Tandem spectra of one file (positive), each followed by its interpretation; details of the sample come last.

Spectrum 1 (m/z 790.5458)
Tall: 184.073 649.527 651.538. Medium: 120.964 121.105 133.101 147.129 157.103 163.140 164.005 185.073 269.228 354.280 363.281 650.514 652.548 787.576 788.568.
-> Precursor loses C2H8NO4P to 649.527. Low-mass fragments fit 133.101 C10H13+. Retention time: 13.1 min.

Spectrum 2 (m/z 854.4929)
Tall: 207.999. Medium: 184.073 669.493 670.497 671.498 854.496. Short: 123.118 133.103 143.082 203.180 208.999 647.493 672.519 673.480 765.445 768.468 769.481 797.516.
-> Tentative composition C46H74NNaO10P+. Class: Glycerophospholipids. Retention time: 13.2 min.
Peak assignments: 203.180 = C15H23+; 854.496 = C46H74NNaO10P+ precursor

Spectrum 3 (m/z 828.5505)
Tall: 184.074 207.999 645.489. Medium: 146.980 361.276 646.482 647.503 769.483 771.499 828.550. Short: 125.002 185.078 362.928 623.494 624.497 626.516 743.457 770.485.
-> Ion C48H79NO8P+, likely [M+H]+ of C48H78NO8P; structure open. Retention time: 13.2 min.
Peak assignments: 207.999 = C5H7NO6P+; 769.483 = C45H70O8P+ (loss of C3H9N); 771.499 = C45H72O8P+ (loss of C3H7N); 828.550 = C48H79NO8P+ precursor

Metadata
Species: Mus musculus
Mass spectrometer: maXis
Preparation in this study: Frozen tissue extracted with methanol-water (7:3), sulfadimethoxine internal standard; reverse phase C18 LC, ESI positive, maXis Impact HD QTOF.
Study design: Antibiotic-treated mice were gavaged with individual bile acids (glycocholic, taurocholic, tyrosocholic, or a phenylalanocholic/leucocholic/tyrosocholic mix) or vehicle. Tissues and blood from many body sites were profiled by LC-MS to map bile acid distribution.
This injection: health: healthy; treatment: gavage of Glycocholic acid; extract: methanol-water (7:3); material: blood; method: C18 reverse phase, ESI positive, maXis Impact HD; background: antibiotic treated (ampicillin, vancomycin, neomycin, metronidazole)
Data set: Antibiotic Mice All Tissue
Repository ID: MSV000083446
